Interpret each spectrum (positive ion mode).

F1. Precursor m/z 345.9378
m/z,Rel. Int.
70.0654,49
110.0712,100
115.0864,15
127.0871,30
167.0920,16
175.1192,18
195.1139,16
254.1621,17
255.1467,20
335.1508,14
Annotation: Small ions: 115.0864 C5H11N2O+, 110.0712 C5H8N3+, 70.0654 C4H8N+. Often a marker: 110.0712 (histidine immonium), 70.0654 (proline immonium); isomers are possible. It comes off at 126 s.

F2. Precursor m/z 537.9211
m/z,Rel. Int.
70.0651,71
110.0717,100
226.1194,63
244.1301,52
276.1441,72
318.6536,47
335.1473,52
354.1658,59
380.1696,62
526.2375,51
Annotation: Small ions: 70.0651 C4H8N+. Often a marker: 70.0651 (proline immonium); isomers are possible. It comes off at 136 s.

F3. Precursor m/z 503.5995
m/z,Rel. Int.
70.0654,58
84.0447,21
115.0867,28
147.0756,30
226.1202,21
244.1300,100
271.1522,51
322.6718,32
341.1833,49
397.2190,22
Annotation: Small ions: 115.0867 C5H11N2O+, 84.0447 C4H6NO+, 70.0654 C4H8N+. Often a marker: 84.0447 (glutamate or glutamine fragment), 70.0654 (proline immonium); isomers are possible. It comes off at 134 s.

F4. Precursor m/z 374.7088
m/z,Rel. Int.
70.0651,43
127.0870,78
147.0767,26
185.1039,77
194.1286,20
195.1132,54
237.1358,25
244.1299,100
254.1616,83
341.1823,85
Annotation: Small ions: 147.0767 C5H11N2O3+, 70.0651 C4H8N+. Often a marker: 70.0651 (proline immonium); isomers are possible. It comes off at 142 s.

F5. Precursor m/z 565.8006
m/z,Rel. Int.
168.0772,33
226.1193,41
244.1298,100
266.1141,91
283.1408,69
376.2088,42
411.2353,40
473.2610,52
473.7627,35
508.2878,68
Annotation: Unassigned. It comes off at 137 s.

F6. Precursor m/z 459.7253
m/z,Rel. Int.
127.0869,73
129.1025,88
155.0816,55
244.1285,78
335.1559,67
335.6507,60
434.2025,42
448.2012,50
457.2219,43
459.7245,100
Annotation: No confident match or formula. It comes off at 95 s.

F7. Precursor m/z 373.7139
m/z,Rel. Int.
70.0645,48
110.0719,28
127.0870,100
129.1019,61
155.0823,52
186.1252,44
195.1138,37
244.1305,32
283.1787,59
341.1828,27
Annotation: Small ions: 70.0645 C4H8N+. Often a marker: 70.0645 (proline immonium); isomers are possible. It comes off at 133 s.

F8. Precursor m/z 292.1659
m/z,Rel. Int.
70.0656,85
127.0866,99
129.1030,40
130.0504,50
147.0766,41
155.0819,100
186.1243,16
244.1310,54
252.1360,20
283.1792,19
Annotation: Ion formula probably C15H22N3O3+. This ion alone may not settle the call. (p = 0.58). It comes off at 92 s.
Peak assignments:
  70.0656: C4H8N+
  129.1030: C6H13N2O+
  130.0504: C5H8NO3+
  147.0766: C5H11N2O3+
  186.1243: C8H16N3O2+
  252.1360: C12H18N3O3+ loss of C3H4

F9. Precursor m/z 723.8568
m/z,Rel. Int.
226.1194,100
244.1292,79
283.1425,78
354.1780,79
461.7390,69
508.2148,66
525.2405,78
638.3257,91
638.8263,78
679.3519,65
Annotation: Unknown. It comes off at 134 s.

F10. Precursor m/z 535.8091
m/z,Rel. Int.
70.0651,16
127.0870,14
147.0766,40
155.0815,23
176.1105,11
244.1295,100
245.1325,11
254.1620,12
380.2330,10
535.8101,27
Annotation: Small ions: 147.0766 C5H11N2O3+, 70.0651 C4H8N+. Often a marker: 70.0651 (proline immonium); isomers are possible. It comes off at 128 s.

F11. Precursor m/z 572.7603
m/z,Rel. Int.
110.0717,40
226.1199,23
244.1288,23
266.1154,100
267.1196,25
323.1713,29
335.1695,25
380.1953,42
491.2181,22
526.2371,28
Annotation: No annotation. It comes off at 131 s.

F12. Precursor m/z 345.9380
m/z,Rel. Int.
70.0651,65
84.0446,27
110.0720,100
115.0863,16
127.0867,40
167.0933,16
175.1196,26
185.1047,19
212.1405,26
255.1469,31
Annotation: Small ions: 115.0863 C5H11N2O+, 84.0446 C4H6NO+, 70.0651 C4H8N+. Often a marker: 84.0446 (glutamate or glutamine fragment), 70.0651 (proline immonium); isomers are possible. It comes off at 130 s.

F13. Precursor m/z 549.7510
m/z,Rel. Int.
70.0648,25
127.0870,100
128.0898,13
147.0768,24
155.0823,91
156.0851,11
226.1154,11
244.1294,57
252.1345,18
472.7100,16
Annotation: Small ions: 147.0768 C5H11N2O3+, 70.0648 C4H8N+. Often a marker: 70.0648 (proline immonium); isomers are possible. It comes off at 113 s.

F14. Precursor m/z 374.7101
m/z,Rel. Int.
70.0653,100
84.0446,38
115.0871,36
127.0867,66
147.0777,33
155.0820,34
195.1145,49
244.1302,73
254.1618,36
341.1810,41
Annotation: Small ions: 115.0871 C5H11N2O+, 84.0446 C4H6NO+, 70.0653 C4H8N+. Often a marker: 84.0446 (glutamate or glutamine fragment), 70.0653 (proline immonium); isomers are possible. It comes off at 136 s.

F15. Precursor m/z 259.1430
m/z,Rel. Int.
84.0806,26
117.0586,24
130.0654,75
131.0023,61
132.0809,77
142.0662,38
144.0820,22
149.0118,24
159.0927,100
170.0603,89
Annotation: Small ions: 132.0809 C9H10N+, 130.0654 C9H8N+, 84.0806 C5H10N+. Often a marker: 130.0654 (indole methylene), 84.0806 (lysine or pipecolate immonium); isomers are possible. It comes off at 113 s.

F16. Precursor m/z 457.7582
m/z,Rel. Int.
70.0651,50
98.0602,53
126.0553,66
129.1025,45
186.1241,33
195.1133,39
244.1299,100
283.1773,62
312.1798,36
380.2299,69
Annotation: Small ions: 70.0651 C4H8N+. Often a marker: 70.0651 (proline immonium); isomers are possible. It comes off at 140 s.

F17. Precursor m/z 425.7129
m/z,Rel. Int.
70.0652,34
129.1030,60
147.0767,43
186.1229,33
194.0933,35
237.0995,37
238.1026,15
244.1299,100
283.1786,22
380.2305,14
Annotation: Small ions: 147.0767 C5H11N2O3+, 70.0652 C4H8N+. Often a marker: 70.0652 (proline immonium); isomers are possible. It comes off at 94 s.

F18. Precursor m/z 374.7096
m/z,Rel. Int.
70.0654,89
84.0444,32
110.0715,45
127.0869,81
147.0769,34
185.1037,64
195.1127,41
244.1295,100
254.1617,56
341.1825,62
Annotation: Small ions: 84.0444 C4H6NO+, 70.0654 C4H8N+. Often a marker: 84.0444 (glutamate or glutamine fragment), 70.0654 (proline immonium); isomers are possible. It comes off at 138 s.

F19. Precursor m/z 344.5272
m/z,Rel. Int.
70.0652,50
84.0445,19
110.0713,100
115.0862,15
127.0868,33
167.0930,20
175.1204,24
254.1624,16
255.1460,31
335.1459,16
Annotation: Small ions: 115.0862 C5H11N2O+, 84.0445 C4H6NO+, 70.0652 C4H8N+. Often a marker: 84.0445 (glutamate or glutamine fragment), 70.0652 (proline immonium); isomers are possible. It comes off at 133 s.

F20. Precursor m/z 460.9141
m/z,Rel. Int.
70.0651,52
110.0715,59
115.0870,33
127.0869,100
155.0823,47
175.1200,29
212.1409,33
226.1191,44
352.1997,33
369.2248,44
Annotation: Small ions: 115.0870 C5H11N2O+, 70.0651 C4H8N+. Often a marker: 70.0651 (proline immonium); isomers are possible. It comes off at 131 s.

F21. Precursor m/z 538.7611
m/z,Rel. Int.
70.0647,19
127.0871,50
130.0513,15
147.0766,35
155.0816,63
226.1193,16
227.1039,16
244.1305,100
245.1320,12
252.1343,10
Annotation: Small ions: 147.0766 C5H11N2O3+, 130.0513 C5H8NO3+, 70.0647 C4H8N+. Often a marker: 70.0647 (proline immonium); isomers are possible. It comes off at 108 s.

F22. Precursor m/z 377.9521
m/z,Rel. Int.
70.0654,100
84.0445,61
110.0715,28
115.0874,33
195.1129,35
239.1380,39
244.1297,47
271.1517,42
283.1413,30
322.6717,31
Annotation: Small ions: 115.0874 C5H11N2O+, 84.0445 C4H6NO+, 70.0654 C4H8N+. Often a marker: 84.0445 (glutamate or glutamine fragment), 70.0654 (proline immonium); isomers are possible. It comes off at 137 s.

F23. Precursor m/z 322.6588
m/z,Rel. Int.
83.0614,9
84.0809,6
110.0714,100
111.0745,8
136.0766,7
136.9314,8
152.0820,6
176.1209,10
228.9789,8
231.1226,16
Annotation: Small ions: 84.0809 C5H10N+, 83.0614 C4H7N2+. It comes off at 128 s.

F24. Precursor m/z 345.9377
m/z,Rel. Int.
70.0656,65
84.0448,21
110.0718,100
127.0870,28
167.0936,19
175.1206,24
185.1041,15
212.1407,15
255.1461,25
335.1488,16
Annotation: Small ions: 84.0448 C4H6NO+, 70.0656 C4H8N+. Often a marker: 84.0448 (glutamate or glutamine fragment), 70.0656 (proline immonium); isomers are possible. It comes off at 129 s.

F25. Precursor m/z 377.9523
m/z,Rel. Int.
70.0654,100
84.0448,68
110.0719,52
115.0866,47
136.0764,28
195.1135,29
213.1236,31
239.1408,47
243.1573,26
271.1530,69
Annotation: Small ions: 115.0866 C5H11N2O+, 84.0448 C4H6NO+, 70.0654 C4H8N+. Often a marker: 84.0448 (glutamate or glutamine fragment), 70.0654 (proline immonium); isomers are possible. It comes off at 132 s.

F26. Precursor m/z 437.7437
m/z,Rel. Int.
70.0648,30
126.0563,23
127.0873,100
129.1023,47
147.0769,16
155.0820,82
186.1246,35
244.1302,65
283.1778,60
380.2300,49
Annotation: Small ions: 126.0563 C6H8NO2+, 70.0648 C4H8N+. Often a marker: 70.0648 (proline immonium); isomers are possible. It comes off at 122 s.

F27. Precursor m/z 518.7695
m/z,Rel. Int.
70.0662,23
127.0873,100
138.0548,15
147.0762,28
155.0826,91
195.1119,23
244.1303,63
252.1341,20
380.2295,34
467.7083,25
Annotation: Small ions: 147.0762 C5H11N2O3+, 70.0662 C4H8N+. Often a marker: 70.0662 (proline immonium); isomers are possible. It comes off at 92 s.

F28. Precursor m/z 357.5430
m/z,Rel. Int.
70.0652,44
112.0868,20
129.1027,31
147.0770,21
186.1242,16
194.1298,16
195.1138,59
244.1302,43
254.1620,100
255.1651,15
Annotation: Small ions: 112.0868 C5H10N3+, 70.0652 C4H8N+. Often a marker: 70.0652 (proline immonium); isomers are possible. It comes off at 127 s.

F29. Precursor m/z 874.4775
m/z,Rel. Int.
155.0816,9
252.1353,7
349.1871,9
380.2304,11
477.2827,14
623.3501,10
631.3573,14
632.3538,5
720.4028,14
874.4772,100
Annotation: Not annotated. It comes off at 94 s.

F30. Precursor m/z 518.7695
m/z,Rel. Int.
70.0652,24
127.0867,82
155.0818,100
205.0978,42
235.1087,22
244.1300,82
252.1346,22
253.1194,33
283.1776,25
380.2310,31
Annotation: Small ions: 70.0652 C4H8N+. Often a marker: 70.0652 (proline immonium); isomers are possible. It comes off at 98 s.

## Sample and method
Sample origin: Homo sapiens
Instrument: maXis
Material: saliva
Method: Vials
Extract: methanol
Time: time point 7
Data set: SEED - Saliva Metabolomics
